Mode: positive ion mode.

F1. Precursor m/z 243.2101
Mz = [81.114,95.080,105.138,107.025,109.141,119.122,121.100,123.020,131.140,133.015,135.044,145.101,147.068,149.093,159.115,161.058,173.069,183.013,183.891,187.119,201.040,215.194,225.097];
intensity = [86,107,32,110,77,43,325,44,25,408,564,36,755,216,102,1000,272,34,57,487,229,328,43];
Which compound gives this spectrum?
The ion is C18H27+. This scan alone may not settle the call. Some main peaks are unassigned, so the spectrum may be mixed. RT 29.1 min.

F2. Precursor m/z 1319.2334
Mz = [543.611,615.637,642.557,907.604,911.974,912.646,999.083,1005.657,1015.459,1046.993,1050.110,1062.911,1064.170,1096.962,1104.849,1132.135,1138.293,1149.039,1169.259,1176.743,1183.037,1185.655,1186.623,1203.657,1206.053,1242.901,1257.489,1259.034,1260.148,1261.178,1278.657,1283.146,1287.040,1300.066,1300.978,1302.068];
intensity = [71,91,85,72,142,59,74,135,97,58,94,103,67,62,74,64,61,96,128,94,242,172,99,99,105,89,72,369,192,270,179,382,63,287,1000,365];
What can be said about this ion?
The ion is C90H160NO4+. Another ion of the same compound would help confirm this. RT 29.1 min.

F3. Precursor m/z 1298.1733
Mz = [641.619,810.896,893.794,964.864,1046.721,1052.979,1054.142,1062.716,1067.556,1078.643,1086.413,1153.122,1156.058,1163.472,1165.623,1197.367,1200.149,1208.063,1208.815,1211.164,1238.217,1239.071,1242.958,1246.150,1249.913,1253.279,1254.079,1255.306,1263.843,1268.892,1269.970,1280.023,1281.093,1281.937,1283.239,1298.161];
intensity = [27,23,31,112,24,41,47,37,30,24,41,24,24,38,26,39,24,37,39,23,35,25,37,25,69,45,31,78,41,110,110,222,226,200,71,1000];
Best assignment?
Tentative composition C90H153O4+. Another ion of the same compound would help confirm this. RT 29.1 min.

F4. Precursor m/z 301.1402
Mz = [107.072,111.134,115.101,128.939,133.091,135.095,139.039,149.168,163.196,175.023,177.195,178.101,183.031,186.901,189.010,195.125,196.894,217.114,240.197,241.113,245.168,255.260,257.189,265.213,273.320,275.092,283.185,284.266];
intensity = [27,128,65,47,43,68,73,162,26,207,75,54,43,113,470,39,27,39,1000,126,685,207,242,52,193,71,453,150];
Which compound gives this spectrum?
Tentative composition C16H22NaO4+. This scan alone may not settle the call. Some main peaks are unassigned, so the spectrum may be mixed. RT 29.2 min.

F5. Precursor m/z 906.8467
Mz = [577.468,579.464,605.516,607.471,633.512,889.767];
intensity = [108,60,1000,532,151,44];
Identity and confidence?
Tentative composition C57H112NO6+. Some main peaks are unassigned, so the spectrum may be mixed. RT 29.2 min.

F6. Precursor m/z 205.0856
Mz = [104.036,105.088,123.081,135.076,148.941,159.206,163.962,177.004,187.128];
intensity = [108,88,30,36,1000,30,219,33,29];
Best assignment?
The ion is C12H13O3+. This scan alone may not settle the call. Some main peaks are unassigned, so the spectrum may be mixed. RT 29.2 min.

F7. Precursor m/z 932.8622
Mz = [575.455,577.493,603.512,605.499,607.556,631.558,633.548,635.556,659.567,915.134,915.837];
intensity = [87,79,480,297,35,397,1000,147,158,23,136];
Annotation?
The ion is C59H114NO6+. This scan alone may not settle the call. RT 29.2 min.

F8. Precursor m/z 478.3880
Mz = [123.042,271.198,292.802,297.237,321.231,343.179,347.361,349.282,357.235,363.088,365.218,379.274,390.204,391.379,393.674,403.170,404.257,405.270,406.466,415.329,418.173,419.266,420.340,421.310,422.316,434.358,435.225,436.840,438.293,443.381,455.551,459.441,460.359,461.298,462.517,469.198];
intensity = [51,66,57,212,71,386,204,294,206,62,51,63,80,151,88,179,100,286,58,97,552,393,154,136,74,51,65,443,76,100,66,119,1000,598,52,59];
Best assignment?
Tentative composition C29H52NO4+. This scan alone may not settle the call. Some main peaks are unassigned, so the spectrum may be mixed. RT 29.4 min.

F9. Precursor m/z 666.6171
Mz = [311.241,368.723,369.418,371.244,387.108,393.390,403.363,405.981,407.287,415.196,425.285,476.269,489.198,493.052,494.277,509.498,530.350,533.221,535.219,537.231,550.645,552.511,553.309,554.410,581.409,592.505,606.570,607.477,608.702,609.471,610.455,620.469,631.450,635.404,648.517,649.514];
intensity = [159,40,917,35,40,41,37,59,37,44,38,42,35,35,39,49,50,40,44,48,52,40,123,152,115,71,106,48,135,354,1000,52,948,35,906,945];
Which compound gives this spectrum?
Tentative composition C45H80NO2+. This scan alone may not settle the call. Some main peaks are unassigned, so the spectrum may be mixed. RT 29.4 min.

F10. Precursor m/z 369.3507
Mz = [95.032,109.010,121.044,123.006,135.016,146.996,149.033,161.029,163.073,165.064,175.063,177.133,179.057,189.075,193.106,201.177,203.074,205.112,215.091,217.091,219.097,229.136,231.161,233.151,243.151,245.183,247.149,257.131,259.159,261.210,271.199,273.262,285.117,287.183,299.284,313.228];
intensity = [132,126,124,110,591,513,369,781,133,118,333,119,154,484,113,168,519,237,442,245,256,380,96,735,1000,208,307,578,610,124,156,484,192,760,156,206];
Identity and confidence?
The ion is C27H45+. This scan alone may not settle the call. Some main peaks are unassigned, so the spectrum may be mixed. RT 29.4 min.

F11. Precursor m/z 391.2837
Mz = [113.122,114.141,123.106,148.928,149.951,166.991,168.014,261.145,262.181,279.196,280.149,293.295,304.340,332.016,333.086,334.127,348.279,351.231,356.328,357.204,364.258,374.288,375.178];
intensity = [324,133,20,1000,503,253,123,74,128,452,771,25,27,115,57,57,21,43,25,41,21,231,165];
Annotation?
Tentative composition C24H39O4+. Some main peaks are unassigned, so the spectrum may be mixed. RT 29.5 min.

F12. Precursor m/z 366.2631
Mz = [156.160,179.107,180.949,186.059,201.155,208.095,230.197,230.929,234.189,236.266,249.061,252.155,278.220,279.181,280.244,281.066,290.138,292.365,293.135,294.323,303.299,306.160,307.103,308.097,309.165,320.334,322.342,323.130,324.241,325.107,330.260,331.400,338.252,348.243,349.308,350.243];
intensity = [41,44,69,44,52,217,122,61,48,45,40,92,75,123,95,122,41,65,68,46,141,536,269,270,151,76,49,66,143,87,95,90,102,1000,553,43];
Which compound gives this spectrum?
Tentative composition C21H36NO4+. This scan alone may not settle the call. Some main peaks are unassigned, so the spectrum may be mixed. RT 29.6 min.

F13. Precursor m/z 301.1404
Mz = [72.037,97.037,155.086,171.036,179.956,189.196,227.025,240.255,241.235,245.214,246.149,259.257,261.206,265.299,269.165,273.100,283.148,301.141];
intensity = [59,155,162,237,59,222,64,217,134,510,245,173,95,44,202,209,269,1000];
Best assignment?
Tentative composition C16H22NaO4+. This scan alone may not settle the call. Some main peaks are unassigned, so the spectrum may be mixed. RT 29.6 min.

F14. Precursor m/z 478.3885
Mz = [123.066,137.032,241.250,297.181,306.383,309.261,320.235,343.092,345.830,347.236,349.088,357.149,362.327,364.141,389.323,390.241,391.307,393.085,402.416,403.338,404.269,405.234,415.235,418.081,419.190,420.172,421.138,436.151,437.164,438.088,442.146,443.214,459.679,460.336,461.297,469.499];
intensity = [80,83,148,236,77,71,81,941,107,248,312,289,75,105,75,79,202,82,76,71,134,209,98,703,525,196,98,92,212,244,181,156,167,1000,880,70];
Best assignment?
Tentative composition C29H52NO4+. This scan alone may not settle the call. Some main peaks are unassigned, so the spectrum may be mixed. RT 29.7 min.

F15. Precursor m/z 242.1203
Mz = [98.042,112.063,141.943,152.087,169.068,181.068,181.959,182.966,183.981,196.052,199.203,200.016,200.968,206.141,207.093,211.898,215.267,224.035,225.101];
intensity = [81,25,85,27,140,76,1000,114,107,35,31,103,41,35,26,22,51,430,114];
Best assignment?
Tentative composition C12H20NO2S+. This scan alone may not settle the call. Some main peaks are unassigned, so the spectrum may be mixed. RT 30.0 min.

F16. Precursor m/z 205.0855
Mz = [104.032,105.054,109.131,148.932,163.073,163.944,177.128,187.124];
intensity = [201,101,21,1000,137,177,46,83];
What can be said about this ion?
Tentative composition C12H13O3+. This scan alone may not settle the call. Some main peaks are unassigned, so the spectrum may be mixed. RT 30.1 min.

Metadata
Organism: Homo sapiens
Acquired on: LTQ Velos ETD
Sample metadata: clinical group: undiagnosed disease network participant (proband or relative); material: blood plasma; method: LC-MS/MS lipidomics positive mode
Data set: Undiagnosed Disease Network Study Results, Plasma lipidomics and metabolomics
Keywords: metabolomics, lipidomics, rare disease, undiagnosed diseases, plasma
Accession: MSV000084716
